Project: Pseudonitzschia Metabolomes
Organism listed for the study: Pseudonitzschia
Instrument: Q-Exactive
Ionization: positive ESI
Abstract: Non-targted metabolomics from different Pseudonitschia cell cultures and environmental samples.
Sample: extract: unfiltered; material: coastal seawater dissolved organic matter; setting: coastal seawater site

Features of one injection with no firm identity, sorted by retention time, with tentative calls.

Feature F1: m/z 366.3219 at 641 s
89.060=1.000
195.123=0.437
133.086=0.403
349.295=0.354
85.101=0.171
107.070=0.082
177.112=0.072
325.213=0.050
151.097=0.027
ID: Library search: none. Formula: undetermined. By mass alone: 107.070 C4H11O3+, 89.060 C4H9O2+, 85.101 C6H13+.

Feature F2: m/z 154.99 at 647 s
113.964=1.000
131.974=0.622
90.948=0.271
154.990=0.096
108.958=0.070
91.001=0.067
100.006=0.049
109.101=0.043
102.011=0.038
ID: Probably not a sample metabolite as such: iron adduct ion, FeC4H7N2O+.

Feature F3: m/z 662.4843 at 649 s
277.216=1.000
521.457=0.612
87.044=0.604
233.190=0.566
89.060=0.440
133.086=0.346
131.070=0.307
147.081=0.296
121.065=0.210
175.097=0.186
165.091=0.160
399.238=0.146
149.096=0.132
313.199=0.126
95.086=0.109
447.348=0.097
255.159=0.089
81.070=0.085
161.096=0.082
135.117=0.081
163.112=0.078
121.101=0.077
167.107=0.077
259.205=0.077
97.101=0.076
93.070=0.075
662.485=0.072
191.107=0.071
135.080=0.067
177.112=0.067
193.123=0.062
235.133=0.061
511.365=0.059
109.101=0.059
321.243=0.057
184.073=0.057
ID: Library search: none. Formula: undetermined. By mass alone: 135.117 C10H15+, 121.101 C9H13+, 109.101 C8H13+, 97.101 C7H13+, 95.086 C7H11+, 93.070 C7H9+, 89.060 C4H9O2+, 87.044 C4H7O2+, 81.070 C6H9+.

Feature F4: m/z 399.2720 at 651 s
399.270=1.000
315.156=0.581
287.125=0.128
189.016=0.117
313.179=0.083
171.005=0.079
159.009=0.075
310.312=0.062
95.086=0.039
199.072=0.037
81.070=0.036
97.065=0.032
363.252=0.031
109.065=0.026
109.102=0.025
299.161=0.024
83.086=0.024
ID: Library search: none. Formula: undetermined. By mass alone: 97.065 C6H9O+, 95.086 C7H11+, 81.070 C6H9+.

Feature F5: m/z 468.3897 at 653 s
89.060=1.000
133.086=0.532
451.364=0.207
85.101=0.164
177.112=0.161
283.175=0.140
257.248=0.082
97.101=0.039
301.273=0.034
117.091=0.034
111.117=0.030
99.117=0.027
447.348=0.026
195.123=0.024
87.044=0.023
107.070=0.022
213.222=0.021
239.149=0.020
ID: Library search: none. Formula: undetermined. By mass alone: 89.060 C4H9O2+, 85.101 C6H13+.

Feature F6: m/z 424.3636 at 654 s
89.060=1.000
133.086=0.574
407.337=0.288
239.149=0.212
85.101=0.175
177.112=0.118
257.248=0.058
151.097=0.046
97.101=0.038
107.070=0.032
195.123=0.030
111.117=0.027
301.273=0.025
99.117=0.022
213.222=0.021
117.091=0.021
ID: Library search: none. Formula: undetermined. By mass alone: 89.060 C4H9O2+, 85.101 C6H13+.

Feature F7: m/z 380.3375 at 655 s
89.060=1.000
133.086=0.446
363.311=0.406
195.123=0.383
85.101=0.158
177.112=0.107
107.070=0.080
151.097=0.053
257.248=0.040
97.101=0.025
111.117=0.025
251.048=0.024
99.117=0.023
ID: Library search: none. Formula: undetermined. By mass alone: 107.070 C4H11O3+, 89.060 C4H9O2+, 85.101 C6H13+.

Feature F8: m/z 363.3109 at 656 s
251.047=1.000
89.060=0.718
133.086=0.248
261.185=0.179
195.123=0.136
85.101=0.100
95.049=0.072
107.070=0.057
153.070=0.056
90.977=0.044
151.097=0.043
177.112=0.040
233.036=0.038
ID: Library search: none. Formula: undetermined. By mass alone: 107.070 C4H11O3+, 89.060 C4H9O2+, 85.101 C6H13+.

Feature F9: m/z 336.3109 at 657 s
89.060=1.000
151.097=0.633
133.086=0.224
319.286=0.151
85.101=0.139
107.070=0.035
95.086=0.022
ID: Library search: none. Formula: undetermined. By mass alone: 89.060 C4H9O2+, 85.101 C6H13+.

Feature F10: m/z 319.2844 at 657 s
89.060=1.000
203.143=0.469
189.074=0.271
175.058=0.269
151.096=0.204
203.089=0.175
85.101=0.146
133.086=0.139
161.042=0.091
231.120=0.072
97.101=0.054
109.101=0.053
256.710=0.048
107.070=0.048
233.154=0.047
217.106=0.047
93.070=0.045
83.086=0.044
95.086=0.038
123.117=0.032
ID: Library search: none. Formula: undetermined. By mass alone: 109.101 C8H13+, 97.101 C7H13+, 89.060 C4H9O2+, 85.101 C6H13+.

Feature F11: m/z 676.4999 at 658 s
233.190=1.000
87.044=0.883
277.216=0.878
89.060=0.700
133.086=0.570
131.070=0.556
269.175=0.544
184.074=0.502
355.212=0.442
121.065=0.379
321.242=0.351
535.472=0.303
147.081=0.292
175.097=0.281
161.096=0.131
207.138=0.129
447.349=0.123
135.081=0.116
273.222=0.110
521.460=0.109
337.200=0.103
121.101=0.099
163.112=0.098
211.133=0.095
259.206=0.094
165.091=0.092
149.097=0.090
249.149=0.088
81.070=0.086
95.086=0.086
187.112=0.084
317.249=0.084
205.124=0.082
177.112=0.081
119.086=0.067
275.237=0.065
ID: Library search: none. Formula: undetermined. By mass alone: 163.112 C11H15O+, 149.097 C10H13O+, 135.081 C9H11O+, 131.070 C6H11O3+, 121.101 C9H13+, 119.086 C9H11+, 95.086 C7H11+, 89.060 C4H9O2+, 87.044 C4H7O2+, 81.070 C6H9+.

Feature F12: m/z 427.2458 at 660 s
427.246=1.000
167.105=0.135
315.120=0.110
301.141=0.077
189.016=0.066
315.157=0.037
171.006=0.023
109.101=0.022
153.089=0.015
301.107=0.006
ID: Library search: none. Formula: undetermined. By mass alone: 109.101 C8H13+.

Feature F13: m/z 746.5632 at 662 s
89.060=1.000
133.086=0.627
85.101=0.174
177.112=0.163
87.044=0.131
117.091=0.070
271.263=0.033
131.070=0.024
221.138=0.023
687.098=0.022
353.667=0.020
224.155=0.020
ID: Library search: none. Formula: undetermined. By mass alone: 89.060 C4H9O2+, 87.044 C4H7O2+, 85.101 C6H13+.

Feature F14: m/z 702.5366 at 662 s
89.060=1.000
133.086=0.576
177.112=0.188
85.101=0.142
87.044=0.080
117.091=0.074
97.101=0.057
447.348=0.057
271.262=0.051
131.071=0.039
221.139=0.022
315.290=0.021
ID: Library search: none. Formula: undetermined. By mass alone: 97.101 C7H13+, 89.060 C4H9O2+, 87.044 C4H7O2+, 85.101 C6H13+.

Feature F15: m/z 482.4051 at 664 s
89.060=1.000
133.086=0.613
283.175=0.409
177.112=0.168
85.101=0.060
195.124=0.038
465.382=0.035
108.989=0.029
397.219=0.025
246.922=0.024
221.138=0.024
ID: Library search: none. Formula: undetermined. By mass alone: 89.060 C4H9O2+, 85.101 C6H13+.

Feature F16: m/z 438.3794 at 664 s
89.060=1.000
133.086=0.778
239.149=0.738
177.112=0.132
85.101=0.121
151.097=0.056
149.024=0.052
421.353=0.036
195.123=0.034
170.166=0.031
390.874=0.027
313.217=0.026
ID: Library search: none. Formula: undetermined. By mass alone: 89.060 C4H9O2+, 85.101 C6H13+.
